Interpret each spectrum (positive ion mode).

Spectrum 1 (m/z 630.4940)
123.0816 49
141.0565 52
149.0617 58
151.0754 236 C9H11O2+
167.0727 57
169.0497 312 C8H9O4+
169.0863 93 C9H13O3+
170.0549 20
177.0571 91
179.0724 75
195.0655 287 C10H11O4+
197.0809 219 C10H13O4+
211.0628 21
212.0653 38
221.0478 26
222.0500 45
223.0610 205 C11H11O5+
239.0588 73
240.0601 34
241.0709 999 C11H13O6+
242.0780 84
257.0700 45
258.0727 27
259.0814 179 C11H15O7+
447.3583 51
Best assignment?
C35H68NO8+; most likely C35H64O8 as [M+NH4]+. No structure assigned. Retention 6.3 min.

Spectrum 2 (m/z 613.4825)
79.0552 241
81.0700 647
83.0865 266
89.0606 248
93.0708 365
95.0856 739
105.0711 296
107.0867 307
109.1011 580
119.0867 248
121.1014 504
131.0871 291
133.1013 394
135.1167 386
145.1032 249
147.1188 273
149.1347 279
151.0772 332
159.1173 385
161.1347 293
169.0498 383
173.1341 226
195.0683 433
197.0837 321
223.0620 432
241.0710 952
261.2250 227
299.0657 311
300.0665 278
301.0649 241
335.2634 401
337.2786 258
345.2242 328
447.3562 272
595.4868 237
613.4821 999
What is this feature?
The ion is C39H65O5+. A better scan would help confirm this. Retention 6.2 min.

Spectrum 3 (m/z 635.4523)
89.0606 22
117.0336 30
145.0286 248 C9H5O2+
146.0335 26
177.0547 999 C10H9O3+
178.0580 112
251.1393 38
363.2704 22
381.2816 25
What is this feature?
Tentatively COc1cc(C=CC(=O)OCCCCCCCCCCCCCCCCCCCCCCCC(=O)OCC(O)CO)ccc1O or a related isomer (C37H62O8, [M+H]+). Class: Cinnamic acids and derivatives. Retention 6.1 min.
Possible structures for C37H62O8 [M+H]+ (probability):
- COc1cc(C=CC(=O)OCCCCCCCCCCCCCCCCCCCCCCCC(=O)OCC(O)CO)ccc1O (0.24)
- COc1cc(C=CC(=O)OCC(O)COC(=O)CCCCCCCCCCCCCCCCCCCCCCCO)ccc1O (in silico) (0.03)
- something else (0.73)

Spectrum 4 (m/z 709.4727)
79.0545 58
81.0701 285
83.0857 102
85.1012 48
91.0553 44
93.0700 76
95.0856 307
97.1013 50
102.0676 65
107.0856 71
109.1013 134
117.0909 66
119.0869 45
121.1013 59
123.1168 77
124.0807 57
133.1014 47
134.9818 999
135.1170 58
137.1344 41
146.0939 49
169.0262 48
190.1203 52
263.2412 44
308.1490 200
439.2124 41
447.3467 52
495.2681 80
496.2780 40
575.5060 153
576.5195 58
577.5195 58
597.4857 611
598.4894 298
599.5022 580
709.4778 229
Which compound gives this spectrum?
Small ions: 135.1170 C10H15+, 123.1168 C9H15+, 121.1013 C9H13+, 117.0909 C6H13O2+, 109.1013 C8H13+, 107.0856 C8H11+, 95.0856 C7H11+, 93.0700 C7H9+, 83.0857 C6H11+, 81.0701 C6H9+, 79.0545 C6H7+. Retention 6.2 min.

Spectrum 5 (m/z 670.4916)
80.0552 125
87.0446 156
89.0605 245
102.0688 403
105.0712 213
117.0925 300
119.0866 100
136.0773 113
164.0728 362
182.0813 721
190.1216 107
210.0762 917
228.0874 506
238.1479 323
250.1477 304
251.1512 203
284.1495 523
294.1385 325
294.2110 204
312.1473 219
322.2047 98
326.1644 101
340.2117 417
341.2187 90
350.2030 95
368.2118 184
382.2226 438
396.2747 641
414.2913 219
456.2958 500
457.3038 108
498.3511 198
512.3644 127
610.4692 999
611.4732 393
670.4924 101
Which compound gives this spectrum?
Losses from the precursor: C2H4O2 to 610.4692. Small ions: 87.0446 C4H7O2+. Retention 6.2 min.

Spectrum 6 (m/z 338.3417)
81.0701 364 C6H9+
83.0857 586 C6H11+
85.1013 156 C6H13+
86.0601 75 C4H8NO+
93.0700 128 C7H9+
95.0856 397 C7H11+
97.0649 144 C6H9O+
97.1013 597 C7H13+
100.0757 183 C5H10NO+
107.0855 154 C8H11+
109.1013 278 C8H13+
111.0805 165 C7H11O+
111.1169 289 C8H15+
114.0914 199 C6H12NO+
121.1012 261 C9H13+
123.1169 157 C9H15+
125.0960 122 C8H13O+
125.1323 94 C9H17+
128.1070 134 C7H14NO+
135.1168 295 C10H15+
137.1326 62 C10H17+
139.1118 98 C9H15O+
142.1227 89 C8H16NO+
149.1326 241 C11H17+
153.1277 69 C10H17O+
156.1384 65 C9H18NO+
163.1482 118 C12H19+
167.1431 48 C11H19O+
177.1638 89 C13H21+
184.1700 48 C11H22NO+
191.1792 56
303.3040 345 C22H39+
304.3075 109
321.3149 411 C22H41O+
322.3182 138
338.3416 999 precursor
Best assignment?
C22H44NO+; most likely C22H43NO as [M+H]+. No structure assigned. Class: Fatty Acyls. Retention 6.2 min.

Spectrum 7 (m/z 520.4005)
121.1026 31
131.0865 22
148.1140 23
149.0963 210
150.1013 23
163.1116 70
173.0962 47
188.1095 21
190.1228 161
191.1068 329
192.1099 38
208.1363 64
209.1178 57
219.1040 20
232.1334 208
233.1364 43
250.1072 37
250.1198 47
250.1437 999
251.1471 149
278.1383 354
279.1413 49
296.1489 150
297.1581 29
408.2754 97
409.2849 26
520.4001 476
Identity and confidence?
Tentative formulas, best first: C31H54NO5+, score 0.82. Under C31H54NO5+: fragments: 408.2754 C23H38NO5+, 296.1489 C15H22NO5+, 278.1383 C15H20NO4+, 250.1437 C14H20NO3+, 232.1334 C14H18NO2+, 209.1178 C12H17O3+, 191.1068 C12H15O2+, 190.1228 C12H16NO+, 173.0962 C12H13O+, 163.1116 C11H15O+, 149.0963 C10H13O+. Retention 6.3 min.

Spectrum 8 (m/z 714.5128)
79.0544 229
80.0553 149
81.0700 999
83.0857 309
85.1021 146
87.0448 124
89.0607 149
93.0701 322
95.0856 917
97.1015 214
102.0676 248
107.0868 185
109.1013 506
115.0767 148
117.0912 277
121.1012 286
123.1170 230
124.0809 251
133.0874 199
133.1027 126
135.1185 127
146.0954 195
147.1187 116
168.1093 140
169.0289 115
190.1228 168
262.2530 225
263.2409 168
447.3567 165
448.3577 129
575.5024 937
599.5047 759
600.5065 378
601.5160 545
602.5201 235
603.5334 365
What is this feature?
Small ions: 123.1170 C9H15+, 121.1012 C9H13+, 117.0912 C6H13O2+, 109.1013 C8H13+, 97.1015 C7H13+, 95.0856 C7H11+, 93.0701 C7H9+, 83.0857 C6H11+, 81.0700 C6H9+, 79.0544 C6H7+. Retention 6.3 min.

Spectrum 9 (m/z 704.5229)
79.0544 40 C6H7+
81.0701 253 C6H9+
83.0857 110 C6H11+
85.1014 84 C6H13+
91.0542 22
93.0699 54 C7H9+
95.0856 270 C7H11+
97.1013 69 C7H13+
107.0856 35
109.1013 140 C8H13+
113.0000 30
121.1012 43 C9H13+
123.1169 85 C9H15+
133.1012 31
135.1169 34
137.1325 36
149.1328 23
163.1480 21
169.0261 108 C4H10O5P+
239.2371 41 C16H31O+
263.2369 41 C18H31O+
313.2734 29
447.3474 45
495.2658 27
575.5037 999 C37H67O4+
576.5073 496
577.5171 296
Annotation?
C38H75NO8P+; most likely C38H71O8P as [M+NH4]+. No structure assigned. Class: Glycerophospholipids. Retention 6.2 min.
Possible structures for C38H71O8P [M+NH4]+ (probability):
- CCCCCC=CCC=CCCCCCCCC(=O)OC(COC(=O)CCCCCCCCCCCCCCC)COP(=O)(O)OC (0.30)
- CCCCCC=CCC=CCCCCCCCC(=O)OCC(COP(=O)(O)OC)OC(=O)CCCCCCCCCCCCCCC (in silico) (0.04)
- something else (0.66)

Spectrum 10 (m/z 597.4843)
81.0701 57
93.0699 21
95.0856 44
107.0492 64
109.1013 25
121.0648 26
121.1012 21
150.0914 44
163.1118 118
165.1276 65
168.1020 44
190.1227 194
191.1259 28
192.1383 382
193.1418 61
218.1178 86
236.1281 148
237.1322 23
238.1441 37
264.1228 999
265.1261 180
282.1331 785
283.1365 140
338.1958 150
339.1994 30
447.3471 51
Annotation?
Small ions: 165.1276 C11H17O+, 163.1118 C11H15O+, 107.0492 C7H7O+, 81.0701 C6H9+. Retention 6.2 min.

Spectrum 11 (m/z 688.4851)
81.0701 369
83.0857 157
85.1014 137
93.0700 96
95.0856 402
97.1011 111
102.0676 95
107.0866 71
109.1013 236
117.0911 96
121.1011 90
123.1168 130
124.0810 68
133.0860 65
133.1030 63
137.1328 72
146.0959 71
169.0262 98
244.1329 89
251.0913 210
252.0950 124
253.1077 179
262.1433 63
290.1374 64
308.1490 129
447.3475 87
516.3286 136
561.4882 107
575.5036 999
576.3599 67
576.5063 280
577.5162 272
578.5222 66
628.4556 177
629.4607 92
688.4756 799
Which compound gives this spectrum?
Small ions: 137.1328 C10H17+, 133.0860 C6H13O3+, 123.1168 C9H15+, 121.1011 C9H13+, 117.0911 C6H13O2+, 109.1013 C8H13+, 97.1011 C7H13+, 95.0856 C7H11+, 93.0700 C7H9+, 85.1014 C6H13+, 83.0857 C6H11+, 81.0701 C6H9+. Retention 6.1 min.

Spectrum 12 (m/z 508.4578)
83.0865 53 C6H11+
85.1014 150 C6H13+
89.0598 999
90.0637 26
97.1022 76 C7H13+
99.1175 23
107.0709 27
111.1178 23
133.0860 568
134.0903 26
151.0983 58
177.1121 124
195.1246 26
239.1491 194 C10H23O6+
282.2828 22
341.3479 21
447.3536 23
448.3567 22
491.4295 181 C28H59O6+
492.4439 64
Identity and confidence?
Tentatively 2-[2-[2-[2-(2-octadecoxyethoxy)ethoxy]ethoxy]ethoxy]ethanol, CCCCCCCCCCCCCCCCCCOCCOCCOCCOCCOCCO or a related isomer (C28H58O6, [M+NH4]+). Class: Organooxygen compounds. Retention 6.3 min.
Possible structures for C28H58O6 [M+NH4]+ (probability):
- 2-[2-[2-[2-(2-octadecoxyethoxy)ethoxy]ethoxy]ethoxy]ethanol, CCCCCCCCCCCCCCCCCCOCCOCCOCCOCCOCCO (0.59)
- something else (0.41)

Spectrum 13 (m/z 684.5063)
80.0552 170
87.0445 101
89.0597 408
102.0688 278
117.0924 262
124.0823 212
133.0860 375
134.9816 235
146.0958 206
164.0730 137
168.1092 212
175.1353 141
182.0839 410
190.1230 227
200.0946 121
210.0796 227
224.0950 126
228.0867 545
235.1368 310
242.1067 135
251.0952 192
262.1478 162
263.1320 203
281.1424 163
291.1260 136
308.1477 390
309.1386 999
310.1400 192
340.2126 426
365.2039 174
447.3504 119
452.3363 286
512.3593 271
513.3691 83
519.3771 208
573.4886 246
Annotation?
Small ions: 133.0860 C6H13O3+, 89.0597 C4H9O2+, 87.0445 C4H7O2+. Commonly read as 133.0860 (polyethylene glycol unit), 89.0597 (polyethylene glycol unit), though other structures fit. Retention 6.2 min.

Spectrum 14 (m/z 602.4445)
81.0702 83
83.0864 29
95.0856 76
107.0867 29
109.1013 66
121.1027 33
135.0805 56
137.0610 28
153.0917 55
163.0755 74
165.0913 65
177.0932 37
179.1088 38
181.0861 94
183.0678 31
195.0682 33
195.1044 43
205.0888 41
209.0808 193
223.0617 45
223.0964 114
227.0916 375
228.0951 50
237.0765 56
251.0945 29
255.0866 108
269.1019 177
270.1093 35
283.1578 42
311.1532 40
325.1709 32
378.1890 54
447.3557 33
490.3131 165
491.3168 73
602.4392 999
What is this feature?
Small ions: 165.0913 C10H13O2+, 153.0917 C9H13O2+, 135.0805 C9H11O+, 109.1013 C8H13+, 95.0856 C7H11+, 81.0702 C6H9+. Retention 6.2 min.

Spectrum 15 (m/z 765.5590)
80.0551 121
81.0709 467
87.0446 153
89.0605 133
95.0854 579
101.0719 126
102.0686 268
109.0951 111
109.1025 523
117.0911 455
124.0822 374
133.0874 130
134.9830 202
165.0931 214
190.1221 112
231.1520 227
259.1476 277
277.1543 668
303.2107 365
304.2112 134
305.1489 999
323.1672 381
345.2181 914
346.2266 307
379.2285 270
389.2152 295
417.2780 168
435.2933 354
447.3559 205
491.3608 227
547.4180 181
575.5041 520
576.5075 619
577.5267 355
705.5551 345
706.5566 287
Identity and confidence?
Small ions: 117.0911 C6H13O2+, 95.0854 C7H11+, 87.0446 C4H7O2+. Retention 6.2 min.

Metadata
Sample origin: Zea mays
Instrument: Q-Exactive
Preparation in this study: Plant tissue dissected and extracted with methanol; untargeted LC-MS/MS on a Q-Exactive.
Material: corn plant tissue
Treatment: untreated control
Extract: methanol
Project: Corn-Bacillus Interaction V
Keywords: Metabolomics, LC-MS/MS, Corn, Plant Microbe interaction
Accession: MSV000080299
